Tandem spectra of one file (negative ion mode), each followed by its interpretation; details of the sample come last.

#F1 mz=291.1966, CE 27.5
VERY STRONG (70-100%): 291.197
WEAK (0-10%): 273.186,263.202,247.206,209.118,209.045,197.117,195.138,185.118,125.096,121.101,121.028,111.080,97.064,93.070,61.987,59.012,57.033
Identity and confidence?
Mass differences fit H2O to 273.186, CO to 263.202, CO2 to 247.206.

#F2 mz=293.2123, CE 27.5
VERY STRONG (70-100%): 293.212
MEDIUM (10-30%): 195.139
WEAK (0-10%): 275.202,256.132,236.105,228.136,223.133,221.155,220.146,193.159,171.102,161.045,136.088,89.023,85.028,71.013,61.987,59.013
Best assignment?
Mass differences fit H2O to 275.202.

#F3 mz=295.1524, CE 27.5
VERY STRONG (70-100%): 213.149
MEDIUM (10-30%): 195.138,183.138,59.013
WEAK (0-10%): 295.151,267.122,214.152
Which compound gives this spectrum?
No confident match or formula.

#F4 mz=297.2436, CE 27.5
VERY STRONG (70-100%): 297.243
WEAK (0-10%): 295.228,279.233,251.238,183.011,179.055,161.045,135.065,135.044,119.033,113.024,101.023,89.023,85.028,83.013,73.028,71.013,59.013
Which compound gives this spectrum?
Ion formula C18H33O3-; adduct and structure open.

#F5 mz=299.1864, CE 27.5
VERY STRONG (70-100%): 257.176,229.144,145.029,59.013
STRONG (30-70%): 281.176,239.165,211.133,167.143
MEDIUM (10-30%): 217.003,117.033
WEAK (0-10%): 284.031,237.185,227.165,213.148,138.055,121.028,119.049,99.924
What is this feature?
Mass differences fit H2O to 281.176, C2H2O to 257.176, C2H4O2 to 239.165.

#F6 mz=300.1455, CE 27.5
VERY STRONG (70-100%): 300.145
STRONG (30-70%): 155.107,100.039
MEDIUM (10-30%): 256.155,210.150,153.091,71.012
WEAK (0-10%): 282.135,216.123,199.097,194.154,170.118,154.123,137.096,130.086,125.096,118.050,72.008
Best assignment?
Mass differences fit H2O to 282.135, CO2 to 256.155.

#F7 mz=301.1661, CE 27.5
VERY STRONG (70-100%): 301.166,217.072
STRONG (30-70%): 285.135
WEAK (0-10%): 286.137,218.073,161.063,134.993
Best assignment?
Formula candidates: C15H25O6- (58% of fragment height).

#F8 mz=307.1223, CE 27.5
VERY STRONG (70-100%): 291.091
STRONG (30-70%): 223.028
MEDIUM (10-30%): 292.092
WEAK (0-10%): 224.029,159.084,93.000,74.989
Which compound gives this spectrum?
Formula candidates: C13H23O6S- (45% of fragment height).

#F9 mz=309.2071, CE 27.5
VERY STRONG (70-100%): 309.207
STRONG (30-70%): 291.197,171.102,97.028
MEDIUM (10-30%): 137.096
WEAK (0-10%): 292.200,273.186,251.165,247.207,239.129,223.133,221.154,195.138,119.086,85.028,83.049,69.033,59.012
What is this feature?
Ion formula probably C18H29O4-. The call may need more than this one scan.

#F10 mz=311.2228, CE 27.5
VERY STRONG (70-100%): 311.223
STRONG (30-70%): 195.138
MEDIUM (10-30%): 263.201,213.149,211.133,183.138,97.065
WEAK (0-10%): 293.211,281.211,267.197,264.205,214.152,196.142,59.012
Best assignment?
A weak lead: FA 18:2;O2, C18H32O4, [M-H]-.
Peak formulas, by exact mass: 195.138 C12H19O2-; 211.133 C12H19O3-; 213.149 C12H21O3-; 263.201 C17H27O2-; 311.223 C18H31O4- precursor

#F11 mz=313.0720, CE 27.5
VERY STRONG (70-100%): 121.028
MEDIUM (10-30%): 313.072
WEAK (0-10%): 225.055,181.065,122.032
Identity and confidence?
No annotation.

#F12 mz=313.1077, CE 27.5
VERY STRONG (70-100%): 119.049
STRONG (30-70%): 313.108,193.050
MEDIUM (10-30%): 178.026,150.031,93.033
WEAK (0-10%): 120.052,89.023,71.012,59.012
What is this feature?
Ion formula C18H17O5-; adduct and structure open.

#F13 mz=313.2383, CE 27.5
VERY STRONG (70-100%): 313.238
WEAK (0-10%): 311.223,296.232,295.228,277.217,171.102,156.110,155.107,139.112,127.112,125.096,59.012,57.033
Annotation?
Ion formula probably C18H33O4-. The call may need more than this one scan.

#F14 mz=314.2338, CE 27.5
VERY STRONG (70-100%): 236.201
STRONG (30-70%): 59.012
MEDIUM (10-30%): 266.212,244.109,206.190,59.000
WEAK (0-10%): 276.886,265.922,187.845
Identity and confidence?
Ion formula probably C17H32NO4-.
Peak formulas, by exact mass: 236.201 C15H26NO-; 266.212 C16H28NO2-

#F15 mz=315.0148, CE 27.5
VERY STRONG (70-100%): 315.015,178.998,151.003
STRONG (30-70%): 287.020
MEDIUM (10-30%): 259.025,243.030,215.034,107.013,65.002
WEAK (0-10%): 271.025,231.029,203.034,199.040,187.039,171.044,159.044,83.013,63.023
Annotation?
Likely formula C15H8O8 ([M-H]-, ion C15H7O8-).
Peak formulas, by exact mass: 199.040 C12H7O3-; 215.034 C12H7O4-; 231.029 C12H7O5-; 243.030 C13H7O5-; 259.025 C13H7O6-; 315.015 C15H7O8- precursor
Ranked candidates for C15H8O8 [M-H]-: O=C1C=C(c2oc3cc(O)cc(O)c3c(=O)c2O)C=C(O)C1=O: 0.20; O=C1C=CC(c2oc3cc(O)cc(O)c3c(=O)c2O)=C(O)C1=O: 0.08; none of these: 0.72

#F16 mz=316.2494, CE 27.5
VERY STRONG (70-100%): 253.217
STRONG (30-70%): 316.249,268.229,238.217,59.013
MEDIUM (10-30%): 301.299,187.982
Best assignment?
Ion formula probably C17H34NO4-.
Peak formulas, by exact mass: 238.217 C15H28NO-; 253.217 C16H29O2-; 268.229 C16H30NO2-; 316.249 C17H34NO4- precursor
Ranked candidates for C17H35NO4 [M-H]-: 2-(hydroxymethyl)-2-undecylpiperidine-3,4,5-triol, CCCCCCCCCCCC1(CO)NCC(O)C(O)C1O: 0.11; none of these: 0.89

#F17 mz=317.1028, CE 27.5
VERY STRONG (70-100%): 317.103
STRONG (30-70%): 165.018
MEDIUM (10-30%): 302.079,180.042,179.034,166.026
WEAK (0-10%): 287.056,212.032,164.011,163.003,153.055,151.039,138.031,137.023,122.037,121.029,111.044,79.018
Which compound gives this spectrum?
Likely formula C17H18O6 ([M-H]-, ion C17H17O6-).

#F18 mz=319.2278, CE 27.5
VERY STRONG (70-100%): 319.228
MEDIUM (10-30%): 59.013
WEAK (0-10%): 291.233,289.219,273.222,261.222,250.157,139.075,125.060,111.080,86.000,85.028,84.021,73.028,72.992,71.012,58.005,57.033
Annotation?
Mass differences fit CO to 291.233, CH2O2 to 273.222.

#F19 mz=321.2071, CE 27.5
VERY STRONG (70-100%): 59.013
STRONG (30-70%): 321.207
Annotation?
Ion formula probably C19H29O4-.

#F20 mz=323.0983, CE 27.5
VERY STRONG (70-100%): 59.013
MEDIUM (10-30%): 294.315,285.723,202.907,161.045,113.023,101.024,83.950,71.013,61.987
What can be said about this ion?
Ion formula C12H19O10-; adduct and structure open.

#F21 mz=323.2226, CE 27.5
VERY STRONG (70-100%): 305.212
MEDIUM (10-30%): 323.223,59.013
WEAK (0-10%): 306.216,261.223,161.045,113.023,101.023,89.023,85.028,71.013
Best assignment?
Mass differences fit H2O to 305.212. Formula candidates: C19H31O4- (32% of fragment height). The first would be C19H32O4 as [M-H]-.

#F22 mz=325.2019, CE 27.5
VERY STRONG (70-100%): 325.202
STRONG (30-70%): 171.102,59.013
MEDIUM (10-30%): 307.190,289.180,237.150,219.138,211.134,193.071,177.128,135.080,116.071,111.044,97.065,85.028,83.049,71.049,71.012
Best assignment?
Likely formula C18H30O5 ([M-H]-, ion C18H29O5-).

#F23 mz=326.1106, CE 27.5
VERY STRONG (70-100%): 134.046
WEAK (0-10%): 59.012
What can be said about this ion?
Likely Adenosine, Nc1ncnc2c1ncn2C1OC(CO)C(O)C1O (C10H13N5O4, [M+CH3COO]-). Class: Purine nucleosides.
Peak formulas, by exact mass: 134.046 C4H8NO4-
Ranked candidates for C10H13N5O4 [M+CH3COO]-: Adenosine, Nc1ncnc2c1ncn2C1OC(CO)C(O)C1O: 0.72; none of these: 0.28

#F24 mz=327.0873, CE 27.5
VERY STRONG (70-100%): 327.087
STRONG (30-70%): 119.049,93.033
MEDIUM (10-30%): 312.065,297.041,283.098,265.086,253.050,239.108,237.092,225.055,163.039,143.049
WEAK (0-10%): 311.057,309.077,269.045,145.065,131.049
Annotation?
Ion formula C18H15O6-; adduct and structure open.
Peak formulas, by exact mass: 145.065 C10H9O-; 225.055 C14H9O3-; 237.092 C16H13O2-; 239.108 C16H15O2-; 253.050 C15H9O4-; 265.086 C17H13O3-; 269.045 C15H9O5-; 283.098 C17H15O4-; 297.041 C16H9O6-; 309.077 C18H13O5-; 311.057 C17H11O6-; 312.065 C17H12O6-•; 327.087 C18H15O6- precursor

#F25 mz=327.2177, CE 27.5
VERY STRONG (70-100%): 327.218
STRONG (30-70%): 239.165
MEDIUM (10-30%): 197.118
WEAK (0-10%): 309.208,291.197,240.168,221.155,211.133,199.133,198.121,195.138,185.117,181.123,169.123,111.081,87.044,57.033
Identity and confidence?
A weak lead: FA 18:2;O3, C18H32O5, [M-H]-.
Peak formulas, by exact mass: 169.123 C10H17O2-; 181.123 C11H17O2-; 195.138 C12H19O2-; 197.118 C11H17O3-; 199.133 C11H19O3-; 221.155 C14H21O2-; 239.165 C14H23O3-; 291.197 C18H27O3-; 309.208 C18H29O4-; 327.218 C18H31O5- precursor

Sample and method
Species named by the depositors: Polygonatum cyrtonema
Mass spectrometer: Q Exactive
Title: Reference metabolome of Polygonatum cyrtonema, several tissues, redundant spectra removed
